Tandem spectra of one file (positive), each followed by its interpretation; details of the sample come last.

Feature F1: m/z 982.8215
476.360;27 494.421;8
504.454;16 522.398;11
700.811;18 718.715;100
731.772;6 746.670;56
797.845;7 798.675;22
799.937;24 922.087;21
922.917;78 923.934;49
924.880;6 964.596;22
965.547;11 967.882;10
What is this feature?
The ion is C58H113NO8P+. Another ion of the same compound would help confirm this. It comes off at 27.3 min.

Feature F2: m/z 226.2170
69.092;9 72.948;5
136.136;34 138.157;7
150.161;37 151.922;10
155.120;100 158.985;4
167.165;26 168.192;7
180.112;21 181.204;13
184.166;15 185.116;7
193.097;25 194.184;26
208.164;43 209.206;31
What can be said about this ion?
Ion formula probably C14H28NO+. A better scan would help confirm this. Some main peaks are unassigned, so the spectrum may be mixed. It comes off at 26.9 min.

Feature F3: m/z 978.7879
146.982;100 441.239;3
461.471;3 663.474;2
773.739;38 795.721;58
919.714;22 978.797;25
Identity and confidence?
Ion formula probably C65H104NO5+. Another ion of the same compound would help confirm this. It comes off at 27.2 min.

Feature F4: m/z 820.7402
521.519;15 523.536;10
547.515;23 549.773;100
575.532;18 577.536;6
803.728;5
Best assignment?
The ion is C51H98NO6+. A better scan would help confirm this. Some main peaks are unassigned, so the spectrum may be mixed. It comes off at 27.4 min.

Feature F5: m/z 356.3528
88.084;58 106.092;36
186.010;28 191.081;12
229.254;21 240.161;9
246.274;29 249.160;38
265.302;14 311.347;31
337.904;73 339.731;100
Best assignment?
The ion is C22H46NO2+. Some main peaks are unassigned, so the spectrum may be mixed. It comes off at 26.7 min.

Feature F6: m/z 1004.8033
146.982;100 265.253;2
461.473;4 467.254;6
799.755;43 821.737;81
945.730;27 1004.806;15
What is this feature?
C58H112NNaO8P+; most likely C58H112NO8P as [M+Na]+. No structure assigned. Likely class: Glycerophospholipids. It comes off at 27.1 min.
Fragment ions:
- 146.982: C2H5NaO4P+
- 467.254: C23H41NaO6P+
- 945.730: C55H103NaO8P+ (loss of C3H9N)
- 1004.806: C58H112NNaO8P+ precursor

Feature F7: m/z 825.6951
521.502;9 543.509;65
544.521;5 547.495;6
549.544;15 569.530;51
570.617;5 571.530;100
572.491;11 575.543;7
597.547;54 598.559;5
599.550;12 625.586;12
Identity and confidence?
C51H94NaO6+; most likely C51H94O6 as [M+Na]+. No structure assigned. A better scan would help confirm this. It comes off at 27.3 min.
Fragment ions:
- 547.495: C32H67O6+
- 571.530: C35H71O5+
- 575.543: C38H71O3+
- 597.547: C37H73O5+

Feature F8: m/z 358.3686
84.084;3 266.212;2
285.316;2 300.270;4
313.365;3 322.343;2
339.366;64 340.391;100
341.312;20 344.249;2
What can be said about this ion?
The ion is C22H48NO2+. A better scan would help confirm this. Some main peaks are unassigned, so the spectrum may be mixed. It comes off at 27.4 min.

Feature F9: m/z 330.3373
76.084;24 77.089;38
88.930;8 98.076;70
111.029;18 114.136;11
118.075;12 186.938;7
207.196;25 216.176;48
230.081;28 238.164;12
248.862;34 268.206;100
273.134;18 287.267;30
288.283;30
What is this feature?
The ion is C20H44NO2+. Some main peaks are unassigned, so the spectrum may be mixed. It comes off at 26.9 min.

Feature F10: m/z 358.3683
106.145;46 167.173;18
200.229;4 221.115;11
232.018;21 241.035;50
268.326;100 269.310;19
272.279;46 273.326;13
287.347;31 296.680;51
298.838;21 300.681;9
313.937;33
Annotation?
Ion formula probably C22H48NO2+. Some main peaks are unassigned, so the spectrum may be mixed. It comes off at 27.0 min.

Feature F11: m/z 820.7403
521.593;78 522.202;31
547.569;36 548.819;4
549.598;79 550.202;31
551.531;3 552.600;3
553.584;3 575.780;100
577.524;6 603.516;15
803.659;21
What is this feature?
Ion formula probably C51H98NO6+. Some main peaks are unassigned, so the spectrum may be mixed. It comes off at 27.3 min.

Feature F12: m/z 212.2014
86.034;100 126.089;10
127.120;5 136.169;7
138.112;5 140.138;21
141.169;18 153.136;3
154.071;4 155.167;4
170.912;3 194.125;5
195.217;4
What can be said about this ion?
Ion formula probably C13H26NO+. A better scan would help confirm this. Some main peaks are unassigned, so the spectrum may be mixed. It comes off at 27.1 min.

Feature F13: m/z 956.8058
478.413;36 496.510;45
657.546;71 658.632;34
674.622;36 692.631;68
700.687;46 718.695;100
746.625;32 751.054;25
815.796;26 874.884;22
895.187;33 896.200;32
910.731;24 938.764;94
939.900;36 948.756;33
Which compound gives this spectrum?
Ion formula probably C63H106NO5+. Another ion of the same compound would help confirm this. It comes off at 27.3 min.

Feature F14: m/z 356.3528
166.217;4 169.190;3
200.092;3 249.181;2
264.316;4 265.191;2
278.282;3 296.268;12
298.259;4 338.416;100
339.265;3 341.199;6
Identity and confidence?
The ion is C22H46NO2+. Some main peaks are unassigned, so the spectrum may be mixed. It comes off at 27.1 min.

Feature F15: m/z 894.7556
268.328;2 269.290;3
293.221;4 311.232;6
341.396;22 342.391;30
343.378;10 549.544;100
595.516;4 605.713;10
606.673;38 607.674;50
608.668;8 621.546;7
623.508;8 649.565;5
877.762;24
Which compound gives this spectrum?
Ion formula probably C57H100NO6+. It comes off at 27.0 min.

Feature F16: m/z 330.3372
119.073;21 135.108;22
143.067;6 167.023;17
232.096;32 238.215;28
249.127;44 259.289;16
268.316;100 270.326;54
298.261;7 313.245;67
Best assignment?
Ion formula probably C20H44NO2+. Some main peaks are unassigned, so the spectrum may be mixed. It comes off at 26.7 min.

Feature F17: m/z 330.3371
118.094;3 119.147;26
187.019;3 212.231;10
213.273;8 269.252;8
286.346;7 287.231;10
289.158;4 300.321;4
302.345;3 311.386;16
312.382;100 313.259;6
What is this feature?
Ion formula probably C20H44NO2+. Some main peaks are unassigned, so the spectrum may be mixed. It comes off at 27.3 min.

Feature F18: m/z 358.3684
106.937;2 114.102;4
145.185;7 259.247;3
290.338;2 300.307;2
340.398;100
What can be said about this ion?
The ion is C22H48NO2+. Some main peaks are unassigned, so the spectrum may be mixed. It comes off at 26.7 min.

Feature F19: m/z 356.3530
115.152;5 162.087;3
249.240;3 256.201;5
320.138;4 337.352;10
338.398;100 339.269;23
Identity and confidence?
The ion is C22H46NO2+. Some main peaks are unassigned, so the spectrum may be mixed. It comes off at 27.4 min.

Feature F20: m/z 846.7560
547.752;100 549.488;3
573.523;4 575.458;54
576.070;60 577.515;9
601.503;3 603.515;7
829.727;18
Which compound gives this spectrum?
Ion formula probably C53H100NO6+. It comes off at 27.3 min.

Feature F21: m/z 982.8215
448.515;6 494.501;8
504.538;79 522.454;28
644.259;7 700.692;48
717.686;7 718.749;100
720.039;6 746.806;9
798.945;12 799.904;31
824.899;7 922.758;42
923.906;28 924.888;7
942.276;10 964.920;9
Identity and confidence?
The ion is C58H113NO8P+. Another ion of the same compound would help confirm this. It comes off at 27.1 min.

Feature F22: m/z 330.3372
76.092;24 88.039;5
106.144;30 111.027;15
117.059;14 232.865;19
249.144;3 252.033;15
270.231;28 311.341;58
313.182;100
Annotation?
C20H44NO2+; most likely C20H40O2 as [M+NH4]+. No structure assigned. Some main peaks are unassigned, so the spectrum may be mixed. It comes off at 27.2 min.

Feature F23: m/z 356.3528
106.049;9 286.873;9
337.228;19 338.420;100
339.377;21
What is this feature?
The ion is C22H46NO2+. Some main peaks are unassigned, so the spectrum may be mixed. It comes off at 27.0 min.

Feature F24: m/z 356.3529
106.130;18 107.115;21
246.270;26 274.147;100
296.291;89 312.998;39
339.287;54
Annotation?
The ion is C22H46NO2+. Some main peaks are unassigned, so the spectrum may be mixed. It comes off at 27.3 min.

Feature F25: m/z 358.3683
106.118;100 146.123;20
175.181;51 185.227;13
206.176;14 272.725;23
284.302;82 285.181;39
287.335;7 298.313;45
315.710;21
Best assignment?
Ion formula probably C22H48NO2+. Some main peaks are unassigned, so the spectrum may be mixed. It comes off at 27.2 min.

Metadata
Organism: Homo sapiens
MS platform: LTQ Orbitrap Velos
Preparation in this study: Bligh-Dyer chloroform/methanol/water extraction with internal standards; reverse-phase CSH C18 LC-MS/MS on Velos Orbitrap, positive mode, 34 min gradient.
Material: cells
Time: 48 h
Strain: HEK293T
Treatment: viral protein NSP4 plasmid
Dataset: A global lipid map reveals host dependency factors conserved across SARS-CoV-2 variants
